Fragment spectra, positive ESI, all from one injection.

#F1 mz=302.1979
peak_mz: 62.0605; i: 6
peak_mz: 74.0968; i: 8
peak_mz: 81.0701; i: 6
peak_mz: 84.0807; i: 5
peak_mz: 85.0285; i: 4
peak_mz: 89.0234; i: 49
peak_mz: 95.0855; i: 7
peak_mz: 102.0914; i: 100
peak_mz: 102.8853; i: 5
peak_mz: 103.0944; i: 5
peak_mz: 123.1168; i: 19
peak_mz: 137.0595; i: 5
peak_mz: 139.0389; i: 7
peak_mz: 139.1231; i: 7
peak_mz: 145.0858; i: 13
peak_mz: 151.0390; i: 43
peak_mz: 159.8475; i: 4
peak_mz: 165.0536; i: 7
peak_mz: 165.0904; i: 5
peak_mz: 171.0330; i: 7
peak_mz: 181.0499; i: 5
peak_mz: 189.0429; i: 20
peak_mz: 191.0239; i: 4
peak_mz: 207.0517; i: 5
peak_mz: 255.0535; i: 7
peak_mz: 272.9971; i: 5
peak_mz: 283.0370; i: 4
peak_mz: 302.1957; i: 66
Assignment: Tentative composition C15H28NO5+. A better scan would help confirm this. Retention time: 57 s.
Structure candidates for C15H27NO5 [M+H]+, most likely first: 0.32 CC1(C)CC(OC(=O)CCC(=O)O)CC(C)(C)N1CCO; 0.68 other
Assigned peaks: 62.0605: C2H8NO+; 74.0968: C4H12N+; 81.0701: C6H9+; 84.0807: C5H10N+; 85.0285: C4H5O2+; 89.0234: C3H5O3+; 95.0855: C7H11+; 102.0914: C5H12NO+; 123.1168: C9H15+; 137.0595: C8H9O2+; 139.0389: C7H7O3+; 145.0858: C7H13O3+; 151.0390: C8H7O3+; 165.0536: C9H9O3+; 165.0904: C10H13O2+; 302.1957: C15H28NO5+ precursor

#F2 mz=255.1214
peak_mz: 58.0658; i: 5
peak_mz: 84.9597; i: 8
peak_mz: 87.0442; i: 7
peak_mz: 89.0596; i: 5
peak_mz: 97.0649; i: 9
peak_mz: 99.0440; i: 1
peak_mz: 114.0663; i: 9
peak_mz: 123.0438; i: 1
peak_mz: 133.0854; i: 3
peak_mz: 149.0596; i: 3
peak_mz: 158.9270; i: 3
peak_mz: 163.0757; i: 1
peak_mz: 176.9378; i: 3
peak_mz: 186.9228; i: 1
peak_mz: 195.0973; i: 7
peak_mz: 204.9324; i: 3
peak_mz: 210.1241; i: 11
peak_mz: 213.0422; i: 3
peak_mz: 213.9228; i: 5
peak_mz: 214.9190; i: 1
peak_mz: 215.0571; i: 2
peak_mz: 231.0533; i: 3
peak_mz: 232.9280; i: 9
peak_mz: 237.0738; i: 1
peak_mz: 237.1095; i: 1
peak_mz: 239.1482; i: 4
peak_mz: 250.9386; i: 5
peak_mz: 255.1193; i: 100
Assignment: Tentative composition C11H20NaO5+. A better scan would help confirm this. Retention time: 56 s.

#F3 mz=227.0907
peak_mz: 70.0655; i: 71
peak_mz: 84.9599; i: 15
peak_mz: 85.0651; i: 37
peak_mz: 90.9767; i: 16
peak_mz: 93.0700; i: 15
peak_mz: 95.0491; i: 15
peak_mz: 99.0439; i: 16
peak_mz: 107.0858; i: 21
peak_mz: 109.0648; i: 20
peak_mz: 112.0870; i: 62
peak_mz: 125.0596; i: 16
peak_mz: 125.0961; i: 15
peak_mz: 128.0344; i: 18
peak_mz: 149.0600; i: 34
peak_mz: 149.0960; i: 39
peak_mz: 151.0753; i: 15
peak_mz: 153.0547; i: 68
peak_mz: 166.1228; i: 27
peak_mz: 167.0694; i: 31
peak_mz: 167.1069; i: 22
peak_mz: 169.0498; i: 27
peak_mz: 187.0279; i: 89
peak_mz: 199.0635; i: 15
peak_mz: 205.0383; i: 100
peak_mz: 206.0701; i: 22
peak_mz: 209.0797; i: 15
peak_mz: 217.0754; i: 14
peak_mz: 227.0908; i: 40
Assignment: Losses from the precursor: H2O to 209.0797, C2H4O2 to 167.0694, C5H8O4 to 95.0491. Fragments with one fitting formula: 107.0858 C8H11+, 93.0700 C7H9+, 70.0655 C4H8N+. Commonly read as 70.0655 (proline immonium), though other structures fit. Retention time: 63 s.

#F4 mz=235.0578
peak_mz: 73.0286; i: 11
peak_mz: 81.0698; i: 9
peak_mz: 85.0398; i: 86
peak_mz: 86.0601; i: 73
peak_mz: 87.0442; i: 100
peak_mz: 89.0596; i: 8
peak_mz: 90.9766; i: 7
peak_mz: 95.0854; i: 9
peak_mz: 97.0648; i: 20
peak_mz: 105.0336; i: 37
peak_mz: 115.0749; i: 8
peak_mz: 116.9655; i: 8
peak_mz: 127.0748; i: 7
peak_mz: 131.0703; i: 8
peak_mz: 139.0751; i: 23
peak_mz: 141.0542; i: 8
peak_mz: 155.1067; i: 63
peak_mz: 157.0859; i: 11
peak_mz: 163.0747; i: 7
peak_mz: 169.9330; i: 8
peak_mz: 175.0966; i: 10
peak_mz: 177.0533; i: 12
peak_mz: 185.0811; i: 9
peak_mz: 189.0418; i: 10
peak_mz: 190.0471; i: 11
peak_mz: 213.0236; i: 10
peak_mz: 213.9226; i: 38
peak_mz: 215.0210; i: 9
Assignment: Reads as iron adduct ion (FeC4H18N3O3Na+). A better scan would help confirm this. Retention time: 54 s.

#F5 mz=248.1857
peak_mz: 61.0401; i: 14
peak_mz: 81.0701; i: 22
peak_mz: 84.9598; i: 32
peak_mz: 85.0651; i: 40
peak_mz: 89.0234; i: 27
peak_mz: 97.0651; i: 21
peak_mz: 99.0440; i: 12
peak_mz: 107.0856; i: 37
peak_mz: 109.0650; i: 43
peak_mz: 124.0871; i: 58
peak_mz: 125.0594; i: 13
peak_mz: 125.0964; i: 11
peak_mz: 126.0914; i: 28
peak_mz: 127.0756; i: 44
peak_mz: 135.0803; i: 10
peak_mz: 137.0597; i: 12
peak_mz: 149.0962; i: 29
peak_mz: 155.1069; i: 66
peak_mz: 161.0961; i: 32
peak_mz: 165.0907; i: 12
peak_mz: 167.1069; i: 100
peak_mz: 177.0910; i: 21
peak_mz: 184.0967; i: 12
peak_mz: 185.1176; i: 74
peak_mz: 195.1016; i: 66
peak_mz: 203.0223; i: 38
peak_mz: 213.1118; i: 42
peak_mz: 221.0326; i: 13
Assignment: Tentative composition C12H26NO4+. Retention time: 55 s.
Assigned peaks: 81.0701: C6H9+; 85.0651: C5H9O+; 89.0234: C3H5O3+; 97.0651: C6H9O+; 99.0440: C5H7O2+; 107.0856: C8H11+; 109.0650: C7H9O+; 125.0594: C7H9O2+; 125.0964: C8H13O+; 127.0756: C7H11O2+; 135.0803: C9H11O+; 149.0962: C10H13O+; 155.1069: C9H15O2+; 167.1069: C10H15O2+; 185.1176: C10H17O3+

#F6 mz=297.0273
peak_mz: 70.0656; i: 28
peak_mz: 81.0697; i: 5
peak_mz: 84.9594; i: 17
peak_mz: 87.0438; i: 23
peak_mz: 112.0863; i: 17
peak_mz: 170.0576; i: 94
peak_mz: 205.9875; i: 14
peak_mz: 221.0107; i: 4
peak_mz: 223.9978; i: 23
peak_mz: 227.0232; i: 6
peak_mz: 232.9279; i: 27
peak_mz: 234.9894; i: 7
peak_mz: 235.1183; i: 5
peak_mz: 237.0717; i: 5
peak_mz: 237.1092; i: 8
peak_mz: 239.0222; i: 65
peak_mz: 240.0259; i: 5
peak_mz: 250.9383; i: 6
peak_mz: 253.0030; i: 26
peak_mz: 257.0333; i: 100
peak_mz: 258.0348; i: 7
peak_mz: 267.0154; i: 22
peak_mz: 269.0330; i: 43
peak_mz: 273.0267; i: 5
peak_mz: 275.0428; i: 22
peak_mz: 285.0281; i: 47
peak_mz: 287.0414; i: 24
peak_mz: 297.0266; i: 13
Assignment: Losses from the precursor: CO to 269.0330, CH2O to 267.0154. Fragments with one fitting formula: 87.0438 C4H7O2+, 70.0656 C4H8N+. Commonly read as 70.0656 (proline immonium), though other structures fit. Ranked ion formulas (unconfirmed): C11H10N2O6P+ 0.24; C12H10ClN2O5+ 0.16. Retention time: 57 s.

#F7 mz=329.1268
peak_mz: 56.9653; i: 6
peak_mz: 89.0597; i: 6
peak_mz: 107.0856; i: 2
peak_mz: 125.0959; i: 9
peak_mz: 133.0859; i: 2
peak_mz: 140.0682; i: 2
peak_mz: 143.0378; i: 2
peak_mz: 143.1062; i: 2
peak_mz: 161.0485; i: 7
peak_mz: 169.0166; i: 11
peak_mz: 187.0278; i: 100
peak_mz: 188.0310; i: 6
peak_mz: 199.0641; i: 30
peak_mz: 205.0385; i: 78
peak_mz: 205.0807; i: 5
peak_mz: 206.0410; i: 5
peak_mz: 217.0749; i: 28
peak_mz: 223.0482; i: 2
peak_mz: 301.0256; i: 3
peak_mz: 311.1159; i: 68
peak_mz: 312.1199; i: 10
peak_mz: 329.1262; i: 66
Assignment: Losses from the precursor: H2O to 311.1159. Fragments with one fitting formula: 89.0597 C4H9O2+. Retention time: 62 s.

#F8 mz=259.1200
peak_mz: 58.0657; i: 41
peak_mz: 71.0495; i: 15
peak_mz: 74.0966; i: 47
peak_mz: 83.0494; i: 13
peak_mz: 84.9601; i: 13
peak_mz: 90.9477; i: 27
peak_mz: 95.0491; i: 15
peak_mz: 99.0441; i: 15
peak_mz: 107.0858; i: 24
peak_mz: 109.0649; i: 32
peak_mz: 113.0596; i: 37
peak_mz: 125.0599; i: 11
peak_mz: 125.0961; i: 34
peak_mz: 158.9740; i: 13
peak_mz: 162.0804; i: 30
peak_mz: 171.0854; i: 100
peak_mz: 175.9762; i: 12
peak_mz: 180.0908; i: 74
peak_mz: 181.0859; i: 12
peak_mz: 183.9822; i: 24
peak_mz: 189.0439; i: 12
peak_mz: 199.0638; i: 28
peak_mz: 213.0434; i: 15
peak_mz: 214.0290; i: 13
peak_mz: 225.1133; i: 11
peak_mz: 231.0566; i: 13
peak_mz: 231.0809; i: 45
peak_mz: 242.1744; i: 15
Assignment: Fragments with one fitting formula: 107.0858 C8H11+, 74.0966 C4H12N+, 58.0657 C3H8N+. Retention time: 59 s.

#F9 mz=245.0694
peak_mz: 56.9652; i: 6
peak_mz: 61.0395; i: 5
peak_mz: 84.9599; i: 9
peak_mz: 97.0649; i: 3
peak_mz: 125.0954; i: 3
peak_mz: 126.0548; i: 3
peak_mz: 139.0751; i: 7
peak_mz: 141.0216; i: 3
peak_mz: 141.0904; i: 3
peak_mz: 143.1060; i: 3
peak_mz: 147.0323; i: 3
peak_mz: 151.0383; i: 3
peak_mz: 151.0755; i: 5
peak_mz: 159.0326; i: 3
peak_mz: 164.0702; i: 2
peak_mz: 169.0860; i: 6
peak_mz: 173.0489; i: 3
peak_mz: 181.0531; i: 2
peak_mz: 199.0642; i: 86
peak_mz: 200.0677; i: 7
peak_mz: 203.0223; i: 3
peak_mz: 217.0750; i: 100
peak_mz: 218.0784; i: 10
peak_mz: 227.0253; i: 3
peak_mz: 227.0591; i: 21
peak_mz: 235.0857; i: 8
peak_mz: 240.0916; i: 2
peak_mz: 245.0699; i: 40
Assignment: Likely metal adduct ion. Retention time: 59 s.

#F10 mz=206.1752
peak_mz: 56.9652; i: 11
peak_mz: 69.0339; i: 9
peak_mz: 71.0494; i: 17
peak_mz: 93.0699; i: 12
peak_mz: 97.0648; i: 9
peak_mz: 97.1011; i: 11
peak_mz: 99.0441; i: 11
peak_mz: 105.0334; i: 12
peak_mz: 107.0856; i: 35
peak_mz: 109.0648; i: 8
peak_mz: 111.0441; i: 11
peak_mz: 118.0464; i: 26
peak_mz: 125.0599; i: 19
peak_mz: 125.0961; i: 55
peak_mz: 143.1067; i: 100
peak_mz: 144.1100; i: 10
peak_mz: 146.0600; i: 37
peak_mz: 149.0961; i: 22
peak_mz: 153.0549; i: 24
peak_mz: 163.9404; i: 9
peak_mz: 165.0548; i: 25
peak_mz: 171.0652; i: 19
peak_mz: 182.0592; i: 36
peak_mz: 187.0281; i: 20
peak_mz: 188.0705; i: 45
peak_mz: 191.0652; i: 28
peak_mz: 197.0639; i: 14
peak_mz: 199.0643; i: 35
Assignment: Likely formula C10H20O3 ([M+NH4]+, ion C10H24NO3+). Much of the strong signal is not assigned to this ion. Retention time: 60 s.

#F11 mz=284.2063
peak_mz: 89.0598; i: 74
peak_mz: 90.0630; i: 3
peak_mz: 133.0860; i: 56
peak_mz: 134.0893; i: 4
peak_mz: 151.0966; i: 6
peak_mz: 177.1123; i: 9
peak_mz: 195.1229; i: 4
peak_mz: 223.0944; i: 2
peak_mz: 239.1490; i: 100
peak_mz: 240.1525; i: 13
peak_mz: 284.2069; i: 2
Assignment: Tentatively 3,6,9,12,15-Pentaoxaheptadecan-1-ol, CCOCCOCCOCCOCCOCCO (C12H26O6, [M+NH4]+). Class: Organooxygen compounds. Retention time: 63 s.
Structure candidates for C12H26O6 [M+NH4]+, most likely first: 0.55 3,6,9,12,15-Pentaoxaheptadecan-1-ol, CCOCCOCCOCCOCCOCCO; 0.45 other
Assigned peaks: 89.0598: C4H9O2+; 133.0860: C6H13O3+; 151.0966: C6H15O4+; 195.1229: C8H19O5+; 239.1490: C10H23O6+; 284.2069: C12H30NO6+ precursor

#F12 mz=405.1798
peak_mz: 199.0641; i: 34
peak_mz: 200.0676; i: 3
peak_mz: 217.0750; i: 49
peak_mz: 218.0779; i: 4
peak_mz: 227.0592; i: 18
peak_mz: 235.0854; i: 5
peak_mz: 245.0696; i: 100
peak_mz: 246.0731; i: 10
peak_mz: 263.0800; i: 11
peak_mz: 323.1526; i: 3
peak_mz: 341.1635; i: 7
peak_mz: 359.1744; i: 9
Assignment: Ranked ion formulas (unconfirmed): C16H29N4O6S+ 0.14. Retention time: 62 s.

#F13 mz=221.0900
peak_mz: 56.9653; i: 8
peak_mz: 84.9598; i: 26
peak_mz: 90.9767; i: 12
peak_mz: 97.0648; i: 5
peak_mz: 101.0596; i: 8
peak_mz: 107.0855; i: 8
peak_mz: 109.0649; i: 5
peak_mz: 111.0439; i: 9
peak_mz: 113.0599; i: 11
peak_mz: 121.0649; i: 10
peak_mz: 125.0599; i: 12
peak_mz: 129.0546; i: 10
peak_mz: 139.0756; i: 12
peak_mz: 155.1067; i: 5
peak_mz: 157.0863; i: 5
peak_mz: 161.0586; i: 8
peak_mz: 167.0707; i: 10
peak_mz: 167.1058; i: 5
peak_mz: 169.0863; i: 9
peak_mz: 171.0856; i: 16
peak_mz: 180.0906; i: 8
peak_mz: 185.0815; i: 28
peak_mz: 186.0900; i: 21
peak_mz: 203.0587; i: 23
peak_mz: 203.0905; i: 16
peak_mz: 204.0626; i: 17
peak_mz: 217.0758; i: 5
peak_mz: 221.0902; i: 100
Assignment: Losses from the precursor: NH3 to 204.0626. Retention time: 63 s.

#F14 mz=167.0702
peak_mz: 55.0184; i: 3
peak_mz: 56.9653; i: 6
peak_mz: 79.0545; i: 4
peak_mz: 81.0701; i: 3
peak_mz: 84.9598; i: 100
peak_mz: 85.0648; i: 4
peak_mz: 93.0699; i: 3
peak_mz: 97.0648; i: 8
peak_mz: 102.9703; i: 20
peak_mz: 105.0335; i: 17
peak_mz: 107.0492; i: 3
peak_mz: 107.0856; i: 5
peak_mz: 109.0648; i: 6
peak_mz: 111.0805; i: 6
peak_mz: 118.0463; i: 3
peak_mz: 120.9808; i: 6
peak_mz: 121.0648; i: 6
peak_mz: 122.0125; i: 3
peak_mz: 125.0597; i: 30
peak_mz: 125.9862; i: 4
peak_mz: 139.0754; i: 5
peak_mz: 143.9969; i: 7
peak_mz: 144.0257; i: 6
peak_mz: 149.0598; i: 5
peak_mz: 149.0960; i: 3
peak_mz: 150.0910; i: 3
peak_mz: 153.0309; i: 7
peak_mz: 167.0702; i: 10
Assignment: The ion is C9H11O3+. Much of the strong signal is not assigned to this ion. Retention time: 59 s.

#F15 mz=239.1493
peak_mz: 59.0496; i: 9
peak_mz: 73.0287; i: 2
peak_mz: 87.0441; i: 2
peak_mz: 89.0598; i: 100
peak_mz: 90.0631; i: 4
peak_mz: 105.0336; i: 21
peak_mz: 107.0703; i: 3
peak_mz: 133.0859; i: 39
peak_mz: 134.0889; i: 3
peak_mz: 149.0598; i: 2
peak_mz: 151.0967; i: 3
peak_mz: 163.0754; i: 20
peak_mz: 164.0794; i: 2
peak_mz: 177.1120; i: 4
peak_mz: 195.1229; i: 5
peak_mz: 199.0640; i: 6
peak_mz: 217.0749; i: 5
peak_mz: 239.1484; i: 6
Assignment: Likely pentaethylene glycol, OCCOCCOCCOCCOCCO or a close isomer (C10H22O6, [M+H]+). Class: Organooxygen compounds. Retention time: 61 s.
Structure candidates for C10H22O6 [M+H]+, most likely first: 0.45 pentaethylene glycol, OCCOCCOCCOCCOCCO; 0.55 other
Assigned peaks: 59.0496: C3H7O+; 89.0598: C4H9O2+; 105.0336: C7H5O+; 133.0859: C6H13O3+; 177.1120: C8H17O4+; 195.1229: C8H19O5+; 239.1484: C10H23O6+ precursor

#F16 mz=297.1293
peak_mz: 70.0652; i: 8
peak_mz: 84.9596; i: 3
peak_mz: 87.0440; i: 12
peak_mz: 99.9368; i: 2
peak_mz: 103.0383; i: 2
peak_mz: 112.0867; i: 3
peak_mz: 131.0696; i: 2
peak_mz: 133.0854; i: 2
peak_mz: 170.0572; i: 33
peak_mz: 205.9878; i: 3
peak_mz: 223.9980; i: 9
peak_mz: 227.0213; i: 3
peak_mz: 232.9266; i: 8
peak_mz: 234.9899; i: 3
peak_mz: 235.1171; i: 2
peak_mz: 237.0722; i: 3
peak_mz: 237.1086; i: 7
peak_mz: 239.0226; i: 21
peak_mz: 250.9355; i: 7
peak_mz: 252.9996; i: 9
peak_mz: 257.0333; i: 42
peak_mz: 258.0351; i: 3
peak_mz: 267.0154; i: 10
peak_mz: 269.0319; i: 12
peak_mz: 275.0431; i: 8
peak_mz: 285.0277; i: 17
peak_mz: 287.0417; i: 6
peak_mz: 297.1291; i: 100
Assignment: Losses from the precursor: C2H4O2 to 237.1086. Fragments with one fitting formula: 87.0440 C4H7O2+, 70.0652 C4H8N+. Commonly read as 70.0652 (proline immonium), though other structures fit. Retention time: 56 s.

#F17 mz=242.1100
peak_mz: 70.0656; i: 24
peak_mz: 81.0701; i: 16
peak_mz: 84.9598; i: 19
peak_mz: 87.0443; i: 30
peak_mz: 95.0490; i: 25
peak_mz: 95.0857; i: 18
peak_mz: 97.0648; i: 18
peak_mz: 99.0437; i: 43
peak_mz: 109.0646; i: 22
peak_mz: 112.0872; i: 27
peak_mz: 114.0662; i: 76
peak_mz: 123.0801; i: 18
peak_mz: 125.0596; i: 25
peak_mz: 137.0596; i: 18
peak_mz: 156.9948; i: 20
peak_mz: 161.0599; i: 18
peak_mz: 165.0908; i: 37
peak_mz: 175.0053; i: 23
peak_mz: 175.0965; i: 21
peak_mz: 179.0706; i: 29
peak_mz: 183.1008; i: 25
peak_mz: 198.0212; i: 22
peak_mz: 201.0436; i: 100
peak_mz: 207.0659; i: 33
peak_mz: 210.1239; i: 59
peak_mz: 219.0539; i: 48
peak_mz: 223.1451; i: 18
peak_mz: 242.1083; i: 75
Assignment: Fragments with one fitting formula: 87.0443 C4H7O2+, 70.0656 C4H8N+. Commonly read as 70.0656 (proline immonium), though other structures fit. Retention time: 53 s.

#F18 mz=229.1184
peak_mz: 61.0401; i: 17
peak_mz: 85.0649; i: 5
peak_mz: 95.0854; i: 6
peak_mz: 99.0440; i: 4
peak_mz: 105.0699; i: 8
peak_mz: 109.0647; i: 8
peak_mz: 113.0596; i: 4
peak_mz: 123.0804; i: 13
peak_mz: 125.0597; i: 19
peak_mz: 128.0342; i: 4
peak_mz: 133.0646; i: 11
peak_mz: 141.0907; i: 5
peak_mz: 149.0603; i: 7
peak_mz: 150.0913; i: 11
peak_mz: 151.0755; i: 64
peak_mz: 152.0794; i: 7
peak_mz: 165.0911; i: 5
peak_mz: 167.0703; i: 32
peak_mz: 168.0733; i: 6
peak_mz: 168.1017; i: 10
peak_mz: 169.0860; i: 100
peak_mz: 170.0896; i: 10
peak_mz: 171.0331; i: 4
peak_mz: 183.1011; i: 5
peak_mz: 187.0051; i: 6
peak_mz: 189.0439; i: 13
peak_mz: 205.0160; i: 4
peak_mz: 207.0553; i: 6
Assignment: Likely formula C10H16N2O4 ([M+H]+, ion C10H17N2O4+). A better scan would help confirm this. Retention time: 55 s.
Assigned peaks: 85.0649: C5H9O+; 95.0854: C7H11+; 99.0440: C5H7O2+; 105.0699: C8H9+; 109.0647: C7H9O+; 123.0804: C8H11O+; 125.0597: C7H9O2+; 133.0646: C9H9O+; 141.0907: C8H13O2+; 149.0603: C9H9O2+; 150.0913: C9H12NO+; 151.0755: C9H11O2+; 167.0703: C9H11O3+; 168.1017: C9H14NO2+; 169.0860: C9H13O3+

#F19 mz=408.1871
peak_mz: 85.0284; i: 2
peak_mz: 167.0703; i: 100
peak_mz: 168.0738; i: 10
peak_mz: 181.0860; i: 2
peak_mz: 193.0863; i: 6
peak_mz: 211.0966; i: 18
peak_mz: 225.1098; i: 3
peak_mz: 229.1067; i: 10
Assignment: [M+NH4]+ of C17H26O10; a weak lead is COc1cc(CC(O)CO)cc(OC)c1OC1OC(CO)C(O)C(O)C1O or something close to it. Retention time: 60 s.
Structure candidates for C17H26O10 [M+NH4]+, most likely first: 0.53 COc1cc(CC(O)CO)cc(OC)c1OC1OC(CO)C(O)C(O)C1O; 0.10 Todatriol glucoside, COc1cc(CC(O)COC2OC(CO)C(O)C(O)C2O)cc(O)c1OC; 0.06 COc1cc(CC(O)COC2OC(CO)C(O)C(O)C2O)cc(OC)c1O; 0.31 other
Assigned peaks: 167.0703: C9H11O3+; 193.0863: C11H13O3+; 211.0966: C11H15O4+; 229.1067: C11H17O5+

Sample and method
Organism or sample type: Homo sapiens
Mass spectrometer: Q Exactive
Method: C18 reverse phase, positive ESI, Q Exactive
Material: oral cavity swab
Time: day 6
Extract: ethanol-water (9:1)
